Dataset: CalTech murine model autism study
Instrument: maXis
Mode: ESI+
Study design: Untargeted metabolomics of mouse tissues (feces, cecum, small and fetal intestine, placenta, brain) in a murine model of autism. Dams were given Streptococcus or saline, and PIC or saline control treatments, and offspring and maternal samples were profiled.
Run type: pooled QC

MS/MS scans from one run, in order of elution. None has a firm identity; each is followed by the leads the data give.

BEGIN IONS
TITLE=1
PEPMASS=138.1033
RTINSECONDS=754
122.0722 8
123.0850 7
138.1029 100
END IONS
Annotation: Ion formula probably C7H12N3+. This scan alone may not settle the call. Estimated probability 0.75.
Peak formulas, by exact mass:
m/z 138.1029 C7H12N3+ (precursor)
m/z 122.0722 C6H8N3+
Chance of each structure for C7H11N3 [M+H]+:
0.10 (4-methyl-4H-azepin-2-yl)hydrazine, CC1C=CC=NC(NN)=C1
0.90 other

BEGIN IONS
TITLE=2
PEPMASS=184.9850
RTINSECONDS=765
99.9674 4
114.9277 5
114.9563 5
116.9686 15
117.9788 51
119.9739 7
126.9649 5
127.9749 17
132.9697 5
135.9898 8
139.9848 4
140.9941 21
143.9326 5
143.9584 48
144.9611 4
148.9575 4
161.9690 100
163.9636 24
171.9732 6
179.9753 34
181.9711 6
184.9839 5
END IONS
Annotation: Reads as inorganic or metal-containing ion. Estimated probability 0.80.

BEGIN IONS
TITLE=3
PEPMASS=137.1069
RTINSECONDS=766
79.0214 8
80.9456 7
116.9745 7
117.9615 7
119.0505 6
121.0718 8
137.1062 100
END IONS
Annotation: Likely formula C8H12N2 ([M+H]+, ion C8H13N2+).

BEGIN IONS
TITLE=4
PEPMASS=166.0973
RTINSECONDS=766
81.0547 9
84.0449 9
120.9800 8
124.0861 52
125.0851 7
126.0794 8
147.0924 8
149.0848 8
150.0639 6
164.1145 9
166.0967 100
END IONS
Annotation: Likely formula C8H11N3O ([M+H]+, ion C8H12N3O+). This scan alone may not settle the call. Estimated probability 0.88.
Peak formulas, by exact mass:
m/z 166.0967 C8H12N3O+ (precursor)
m/z 124.0861 C6H10N3+
m/z 84.0449 C4H6NO+

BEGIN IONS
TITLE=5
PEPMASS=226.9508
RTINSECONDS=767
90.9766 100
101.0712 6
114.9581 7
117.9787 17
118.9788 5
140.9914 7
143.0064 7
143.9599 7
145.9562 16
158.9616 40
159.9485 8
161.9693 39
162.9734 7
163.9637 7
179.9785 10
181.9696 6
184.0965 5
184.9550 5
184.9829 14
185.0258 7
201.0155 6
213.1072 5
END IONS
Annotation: Reads as inorganic or metal-containing ion. This scan alone may not settle the call. Estimated probability 0.78.

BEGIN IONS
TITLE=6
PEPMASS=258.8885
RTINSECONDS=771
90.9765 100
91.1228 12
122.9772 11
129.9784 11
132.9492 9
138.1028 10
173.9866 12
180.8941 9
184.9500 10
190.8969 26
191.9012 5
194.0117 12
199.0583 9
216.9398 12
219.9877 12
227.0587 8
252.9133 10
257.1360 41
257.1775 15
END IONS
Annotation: Probably not a sample metabolite as such: salt cluster ion, CH5O4Cl2Na3K+. This scan alone may not settle the call. Estimated probability 0.94.

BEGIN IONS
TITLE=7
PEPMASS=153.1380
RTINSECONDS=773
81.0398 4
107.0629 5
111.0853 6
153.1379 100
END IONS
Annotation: Ion formula probably C9H17N2+. This scan alone may not settle the call.

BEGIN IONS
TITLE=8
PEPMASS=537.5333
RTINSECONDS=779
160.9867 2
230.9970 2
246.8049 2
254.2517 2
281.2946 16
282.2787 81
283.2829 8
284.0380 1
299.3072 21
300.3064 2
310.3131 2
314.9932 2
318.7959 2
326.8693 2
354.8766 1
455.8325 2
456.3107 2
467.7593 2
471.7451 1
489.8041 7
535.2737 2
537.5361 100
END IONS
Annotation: Tentatively N-[2-(hexadecanoylamino)ethyl]hexadecanamide, CCCCCCCCCCCCCCCC(=O)NCCNC(=O)CCCCCCCCCCCCCCC or a related isomer (C34H68N2O2, [M+H]+). This scan alone may not settle the call. Estimated probability 0.67.
Peak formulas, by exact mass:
m/z 537.5361 C34H69N2O2+ (precursor)
m/z 299.3072 C18H39N2O+
m/z 282.2787 C18H36NO+
m/z 281.2946 C18H37N2+
Chance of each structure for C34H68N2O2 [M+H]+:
0.67 N-[2-(hexadecanoylamino)ethyl]hexadecanamide, CCCCCCCCCCCCCCCC(=O)NCCNC(=O)CCCCCCCCCCCCCCC
0.33 other

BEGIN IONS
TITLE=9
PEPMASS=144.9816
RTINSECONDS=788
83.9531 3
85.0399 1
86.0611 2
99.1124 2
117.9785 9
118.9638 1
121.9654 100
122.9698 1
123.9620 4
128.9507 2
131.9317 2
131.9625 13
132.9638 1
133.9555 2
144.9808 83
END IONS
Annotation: Reads as inorganic or metal-containing ion. Estimated probability 0.80.

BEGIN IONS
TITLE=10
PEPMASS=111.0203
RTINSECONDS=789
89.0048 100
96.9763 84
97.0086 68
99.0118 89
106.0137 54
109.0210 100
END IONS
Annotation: Ion formula probably C2H8O3P+. This scan alone may not settle the call.

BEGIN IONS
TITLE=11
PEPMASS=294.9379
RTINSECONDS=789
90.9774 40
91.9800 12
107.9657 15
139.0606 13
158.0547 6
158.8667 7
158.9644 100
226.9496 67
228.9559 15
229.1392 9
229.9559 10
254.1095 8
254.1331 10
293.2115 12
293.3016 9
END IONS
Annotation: Probably not a sample metabolite as such: salt cluster ion, C4O4F6Na3+. Estimated probability 0.97.

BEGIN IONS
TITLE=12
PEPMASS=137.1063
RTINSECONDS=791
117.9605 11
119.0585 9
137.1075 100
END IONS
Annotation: Ion formula probably C8H13N2+. This scan alone may not settle the call.

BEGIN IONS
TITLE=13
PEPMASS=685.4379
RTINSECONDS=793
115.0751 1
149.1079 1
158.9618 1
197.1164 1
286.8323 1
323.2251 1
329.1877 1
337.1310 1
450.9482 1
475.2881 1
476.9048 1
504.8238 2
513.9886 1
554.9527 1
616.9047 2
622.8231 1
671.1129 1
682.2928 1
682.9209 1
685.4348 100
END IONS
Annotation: Ion formula probably C42H63NaO4P+. Another ion of the same compound would help confirm this.

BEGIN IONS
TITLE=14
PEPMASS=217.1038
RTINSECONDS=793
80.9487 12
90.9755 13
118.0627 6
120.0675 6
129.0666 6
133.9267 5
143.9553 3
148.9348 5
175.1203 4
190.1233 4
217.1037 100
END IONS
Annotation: Reads as inorganic or metal-containing ion. This scan alone may not settle the call. Estimated probability 0.77.

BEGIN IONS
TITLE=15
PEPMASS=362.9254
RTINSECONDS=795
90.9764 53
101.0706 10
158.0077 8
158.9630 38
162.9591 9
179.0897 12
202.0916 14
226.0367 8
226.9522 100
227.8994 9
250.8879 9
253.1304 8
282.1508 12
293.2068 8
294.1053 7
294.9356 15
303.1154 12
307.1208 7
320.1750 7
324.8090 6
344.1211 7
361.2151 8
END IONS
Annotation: Reads as inorganic or metal-containing ion. This scan alone may not settle the call. Estimated probability 0.75.

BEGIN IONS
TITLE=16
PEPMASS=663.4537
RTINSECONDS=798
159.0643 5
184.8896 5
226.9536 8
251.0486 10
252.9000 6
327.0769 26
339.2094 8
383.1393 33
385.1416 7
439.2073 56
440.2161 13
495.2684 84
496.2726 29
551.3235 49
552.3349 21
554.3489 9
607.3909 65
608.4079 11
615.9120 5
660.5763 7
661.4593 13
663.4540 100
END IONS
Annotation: Likely Tris(2,4-di-tert-butylphenyl)phosphate, CC(C)(C)c1ccc(OP(=O)(Oc2ccc(C(C)(C)C)cc2C(C)(C)C)Oc2ccc(C(C)(C)C)cc2C(C)(C)C)c(C(C)(C)C)c1 or a close isomer (C42H63O4P, [M+H]+). Estimated probability 0.70.
Peak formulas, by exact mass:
m/z 663.4540 C42H64O4P+ (precursor)
m/z 607.3909 C38H56O4P+
m/z 551.3235 C34H48O4P+
m/z 495.2684 C30H40O4P+
m/z 383.1393 C22H24O4P+
m/z 327.0769 C18H16O4P+
Chance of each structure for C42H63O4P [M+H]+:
0.39 Tris(2,4-di-tert-butylphenyl)phosphate, CC(C)(C)c1ccc(OP(=O)(Oc2ccc(C(C)(C)C)cc2C(C)(C)C)Oc2ccc(C(C)(C)C)cc2C(C)(C)C)c(C(C)(C)C)c1
0.61 other

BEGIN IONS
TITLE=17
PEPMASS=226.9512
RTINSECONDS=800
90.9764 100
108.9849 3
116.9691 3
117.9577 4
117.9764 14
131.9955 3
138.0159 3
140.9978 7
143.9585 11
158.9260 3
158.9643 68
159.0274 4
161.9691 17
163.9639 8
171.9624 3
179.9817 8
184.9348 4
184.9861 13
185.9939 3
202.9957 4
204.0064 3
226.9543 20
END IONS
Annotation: Reads as inorganic or metal-containing ion. Estimated probability 0.80.

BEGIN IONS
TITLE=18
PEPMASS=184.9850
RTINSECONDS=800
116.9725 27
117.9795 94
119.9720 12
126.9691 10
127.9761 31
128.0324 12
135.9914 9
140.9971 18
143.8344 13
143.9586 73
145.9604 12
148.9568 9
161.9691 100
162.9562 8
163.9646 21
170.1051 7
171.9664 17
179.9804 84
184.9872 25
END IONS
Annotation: Reads as inorganic or metal-containing ion. Estimated probability 0.80.

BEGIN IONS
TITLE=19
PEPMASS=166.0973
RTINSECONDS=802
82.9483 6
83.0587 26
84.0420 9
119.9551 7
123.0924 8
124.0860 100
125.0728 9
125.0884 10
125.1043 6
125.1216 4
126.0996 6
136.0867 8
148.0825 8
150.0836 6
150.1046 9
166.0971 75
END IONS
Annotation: Likely formula C8H11N3O ([M+H]+, ion C8H12N3O+). This scan alone may not settle the call. Estimated probability 0.83.
Peak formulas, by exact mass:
m/z 166.0971 C8H12N3O+ (precursor)
m/z 136.0867 C7H10N3+
m/z 124.0860 C6H10N3+
m/z 123.0924 C7H11N2+
Chance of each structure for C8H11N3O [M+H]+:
0.08 N-(2,5-dimethylpyrimidin-4-yl)acetamide, CC(=O)Nc1nc(C)ncc1C (in silico)
0.04 CC(=O)Nc1cnc(C)nc1C (in silico)
0.03 CC(=O)Nc1nc(C)cnc1C (in silico)
0.85 other

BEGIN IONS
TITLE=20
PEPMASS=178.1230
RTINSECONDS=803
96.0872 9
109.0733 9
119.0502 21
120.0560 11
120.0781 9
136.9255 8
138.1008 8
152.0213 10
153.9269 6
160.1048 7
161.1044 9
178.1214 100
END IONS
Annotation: Ion formula probably C11H16NO+.

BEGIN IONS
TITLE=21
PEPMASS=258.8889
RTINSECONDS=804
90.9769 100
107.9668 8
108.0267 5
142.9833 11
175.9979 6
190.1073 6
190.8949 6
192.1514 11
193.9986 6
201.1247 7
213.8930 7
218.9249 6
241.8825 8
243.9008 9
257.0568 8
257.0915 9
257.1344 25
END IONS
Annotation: Probably not a sample metabolite as such: salt cluster ion, CH5O4Cl2Na3K+. This scan alone may not settle the call. Estimated probability 0.94.

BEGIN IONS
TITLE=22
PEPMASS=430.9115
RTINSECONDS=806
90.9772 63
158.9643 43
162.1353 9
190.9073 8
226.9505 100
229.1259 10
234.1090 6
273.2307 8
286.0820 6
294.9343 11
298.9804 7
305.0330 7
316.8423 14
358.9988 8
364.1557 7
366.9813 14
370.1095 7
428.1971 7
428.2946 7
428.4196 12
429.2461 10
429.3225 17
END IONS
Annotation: Reads as inorganic or metal-containing ion. Estimated probability 0.80.
